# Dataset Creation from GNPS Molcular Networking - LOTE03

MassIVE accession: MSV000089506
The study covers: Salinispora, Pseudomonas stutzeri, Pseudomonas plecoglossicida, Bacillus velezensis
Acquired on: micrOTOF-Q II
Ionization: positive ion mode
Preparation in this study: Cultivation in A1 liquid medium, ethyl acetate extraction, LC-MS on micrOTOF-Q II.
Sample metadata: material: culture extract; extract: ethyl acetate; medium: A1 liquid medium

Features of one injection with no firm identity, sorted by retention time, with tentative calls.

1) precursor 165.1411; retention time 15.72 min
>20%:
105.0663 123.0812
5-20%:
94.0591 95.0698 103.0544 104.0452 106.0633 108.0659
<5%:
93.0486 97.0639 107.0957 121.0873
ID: No annotation.

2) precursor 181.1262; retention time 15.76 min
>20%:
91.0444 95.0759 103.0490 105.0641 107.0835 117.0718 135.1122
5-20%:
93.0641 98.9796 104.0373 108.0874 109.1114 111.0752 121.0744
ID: Unknown.

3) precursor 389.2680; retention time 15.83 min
>20%:
330.1071 353.2469 [C24H33O2+ loss of 2 H2O] 354.2520 371.2573 [C24H35O3+ loss of H2O]
5-20%:
105.0662 335.2343 372.2572
<5%:
95.0765 317.2208 351.2286 373.2592 389.2737 [C24H37O4+ (precursor)]
ID: Ion C24H37O4+, likely [M+H]+ of C24H36O4; structure open. Estimated probability 0.77.

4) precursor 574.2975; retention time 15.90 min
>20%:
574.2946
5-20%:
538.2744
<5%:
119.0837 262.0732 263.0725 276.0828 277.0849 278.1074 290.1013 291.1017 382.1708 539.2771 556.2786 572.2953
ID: Neutral losses: 2 H2O to 538.2744.

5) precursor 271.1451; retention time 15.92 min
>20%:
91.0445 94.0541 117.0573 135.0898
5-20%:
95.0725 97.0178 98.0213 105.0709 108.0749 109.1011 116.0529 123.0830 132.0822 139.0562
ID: Fragments with one fitting formula: 109.1011 C8H13+, 105.0709 C8H9+.

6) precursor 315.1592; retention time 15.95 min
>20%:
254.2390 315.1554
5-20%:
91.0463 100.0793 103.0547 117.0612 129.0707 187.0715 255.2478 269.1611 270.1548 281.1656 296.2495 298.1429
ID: Fragments with one fitting formula: 129.0707 C10H9+, 103.0547 C8H7+.

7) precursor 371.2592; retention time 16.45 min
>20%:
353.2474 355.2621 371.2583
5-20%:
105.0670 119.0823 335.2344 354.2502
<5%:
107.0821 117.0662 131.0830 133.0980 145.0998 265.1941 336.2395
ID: The ion is C24H35O3+.

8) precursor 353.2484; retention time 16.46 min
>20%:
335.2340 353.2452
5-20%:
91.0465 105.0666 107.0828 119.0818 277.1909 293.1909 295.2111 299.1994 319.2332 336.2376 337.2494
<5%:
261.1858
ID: The ion is C24H33O2+.

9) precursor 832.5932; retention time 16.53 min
>20%:
355.2637 [C24H35O2+] 356.2662 371.2583 [C24H35O3+] 372.2612 373.2726 [C24H37O3+] 424.3054 [C24H42NO5+] 425.3086 426.3200 [C24H44NO5+] 427.3234 817.5801 818.5829
5-20%:
353.2484 [C24H33O2+] 354.2504 [C16H36NO7+] 374.2751
ID: Tentative composition C48H82NO10+. Likely class: Steroids and steroid derivatives. Estimated probability 0.77.

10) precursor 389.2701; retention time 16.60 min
>20%:
353.2463 [C24H33O2+ loss of 2 H2O] 371.2569 [C24H35O3+ loss of H2O] 372.2606
5-20%:
105.0663 107.0816 119.0821 335.2364 [C24H31O+ loss of 3 H2O] 354.2492 355.2600
<5%:
131.0825 145.0997 336.2386 373.2628
ID: Ion C24H37O4+, likely [M+H]+ of C24H36O4; structure open. Likely class: Steroids and steroid derivatives. Estimated probability 0.78.

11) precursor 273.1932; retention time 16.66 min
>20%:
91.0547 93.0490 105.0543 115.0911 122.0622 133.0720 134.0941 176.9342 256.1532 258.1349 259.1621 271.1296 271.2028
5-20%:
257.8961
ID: Fragments with one fitting formula: 91.0547 C7H7+. Possible markers: 91.0547 (benzyl or tropylium).

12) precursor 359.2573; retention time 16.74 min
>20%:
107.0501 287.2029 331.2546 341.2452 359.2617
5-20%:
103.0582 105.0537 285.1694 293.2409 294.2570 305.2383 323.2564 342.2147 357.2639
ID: Neutral losses: H2O to 341.2452. Fragments with one fitting formula: 107.0501 C7H7O+, 105.0537 C4H9O3+.

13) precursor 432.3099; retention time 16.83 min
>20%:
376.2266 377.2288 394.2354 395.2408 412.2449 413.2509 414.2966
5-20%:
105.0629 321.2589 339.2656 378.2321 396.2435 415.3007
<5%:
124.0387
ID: The ion is C26H42NO4+. A better scan would help confirm this. Some main peaks are unassigned, so the spectrum may be mixed.

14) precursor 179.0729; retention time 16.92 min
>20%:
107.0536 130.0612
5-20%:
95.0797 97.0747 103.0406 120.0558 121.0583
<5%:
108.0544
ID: Ranked ion formulas (unconfirmed): C7H15O3S+ (score 0.09, explains 29%).

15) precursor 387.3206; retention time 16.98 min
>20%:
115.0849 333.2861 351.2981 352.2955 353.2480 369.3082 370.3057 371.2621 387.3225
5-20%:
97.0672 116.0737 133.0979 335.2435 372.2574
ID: Neutral losses: H2O to 369.3082, 2 H2O to 351.2981.

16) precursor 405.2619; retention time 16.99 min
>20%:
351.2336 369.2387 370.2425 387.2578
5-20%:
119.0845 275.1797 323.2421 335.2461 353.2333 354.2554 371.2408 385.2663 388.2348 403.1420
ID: Tentative composition C22H38NaO5+. The call may need more than this one scan.

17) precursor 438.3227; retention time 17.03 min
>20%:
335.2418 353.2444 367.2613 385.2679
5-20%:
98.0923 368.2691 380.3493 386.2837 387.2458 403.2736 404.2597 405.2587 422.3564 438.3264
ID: Ion C25H44NO5+, likely [M+NH4]+ of C25H40O5; structure open. Some main peaks are unassigned, so the spectrum may be mixed.

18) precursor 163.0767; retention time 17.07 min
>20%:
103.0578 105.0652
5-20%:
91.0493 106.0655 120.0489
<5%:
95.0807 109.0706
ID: Unknown.

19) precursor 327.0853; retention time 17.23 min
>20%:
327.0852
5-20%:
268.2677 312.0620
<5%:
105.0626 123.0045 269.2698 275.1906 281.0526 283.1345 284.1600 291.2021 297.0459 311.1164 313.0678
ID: No confident match or formula.

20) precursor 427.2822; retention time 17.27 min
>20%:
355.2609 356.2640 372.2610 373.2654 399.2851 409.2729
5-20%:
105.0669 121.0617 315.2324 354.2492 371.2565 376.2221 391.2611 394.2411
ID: Neutral losses: H2O to 409.2729, CO to 399.2851, 2 H2O to 391.2611. Ranked ion formulas (unconfirmed): C22H39N2O6+ (score 0.65, explains 68%). The first would be C22H38N2O6 as [M+H]+. Under C22H39N2O6+: peaks explained: 409.2729 C22H37N2O5+, 399.2851 C21H39N2O5+, 391.2611 C22H35N2O4+, 371.2565 C19H35N2O5+, 355.2609 C19H35N2O4+, 315.2324 C21H31O2+, 121.0617 C3H9N2O3+, 105.0669 C3H9N2O2+.

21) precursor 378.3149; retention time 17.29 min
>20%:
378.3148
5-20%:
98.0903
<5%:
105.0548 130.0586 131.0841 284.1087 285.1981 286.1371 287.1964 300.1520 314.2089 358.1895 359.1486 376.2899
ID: Fragments with one fitting formula: 105.0548 C4H9O3+.

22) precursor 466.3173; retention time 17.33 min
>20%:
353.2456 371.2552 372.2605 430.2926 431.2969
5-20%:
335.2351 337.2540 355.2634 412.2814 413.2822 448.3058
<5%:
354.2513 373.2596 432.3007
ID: Tentative composition C26H44NO6+. This ion alone may not settle the call.

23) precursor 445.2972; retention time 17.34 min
>20%:
337.2536 [C24H33O+ loss of C3H8O4] 355.2626 [C24H35O2+ loss of C3H6O3] 391.2656 [C27H35O2+ loss of 3 H2O] 399.2889 [C26H39O3+ loss of CH2O2] 409.2740 [C27H37O3+ loss of 2 H2O] 412.2829 427.2852 [C27H39O4+ loss of H2O] 428.2902 430.2929
5-20%:
119.0863 [C9H11+] 400.2877 410.2719 426.3928 443.3877
ID: Ion C27H41O5+, likely [M+H]+ of C27H40O5; structure open. Estimated probability 0.74.

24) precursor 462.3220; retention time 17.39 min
>20%:
409.2707 427.2832 [C27H39O4+ loss of H2O + NH3] 428.2865 430.2943 [C26H40NO4+ loss of CH4O]
5-20%:
105.0646 121.0666 337.2497 355.2629 [C24H35O2+ loss of C3H9NO3] 391.2592 399.2859 412.2838 [C26H38NO3+ loss of CH6O2] 429.2936 448.3034 [C26H42NO5+ loss of CH2]
<5%:
410.2731
ID: Tentative composition C27H44NO5+. Estimated probability 0.63.

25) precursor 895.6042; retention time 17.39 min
>20%:
371.2436 [C20H35O6+] 372.2759 [C20H38NO5+] 430.2957 [C26H40NO4+] 431.3068 [C29H39N2O+] 448.3019 [C33H38N+] 449.3023 [C25H41N2O5+]
5-20%:
332.1110 337.2464 412.2845 [C26H38NO3+] 432.3139 450.1729 450.3202 [C26H44NO5+] 467.3106 [C25H43N2O6+] 470.2979 [C21H44NO10+]
ID: Tentative composition C52H83N2O10+. Estimated probability 0.63.

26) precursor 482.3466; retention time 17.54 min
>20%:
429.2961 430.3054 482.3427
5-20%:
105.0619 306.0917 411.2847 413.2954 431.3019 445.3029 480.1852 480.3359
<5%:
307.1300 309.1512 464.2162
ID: Tentative composition C27H48NO6+. The call may need more than this one scan.

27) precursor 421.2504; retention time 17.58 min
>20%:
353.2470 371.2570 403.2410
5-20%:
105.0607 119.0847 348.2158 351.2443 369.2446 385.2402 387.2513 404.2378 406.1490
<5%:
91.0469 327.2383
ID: Neutral losses: H2O to 403.2410. Ranked ion formulas (unconfirmed): C24H38O4P+ (score 0.36, explains 60%).

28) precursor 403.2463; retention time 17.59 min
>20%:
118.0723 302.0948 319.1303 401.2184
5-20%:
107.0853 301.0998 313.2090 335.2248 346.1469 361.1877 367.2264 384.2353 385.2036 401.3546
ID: Neutral losses: 2 H2O to 367.2264. Fragments with one fitting formula: 107.0853 C8H11+.

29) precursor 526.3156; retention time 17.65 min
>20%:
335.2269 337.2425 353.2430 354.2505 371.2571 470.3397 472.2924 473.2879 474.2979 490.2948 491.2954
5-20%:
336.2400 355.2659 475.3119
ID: Neutral losses: 2 H2O to 490.2948.
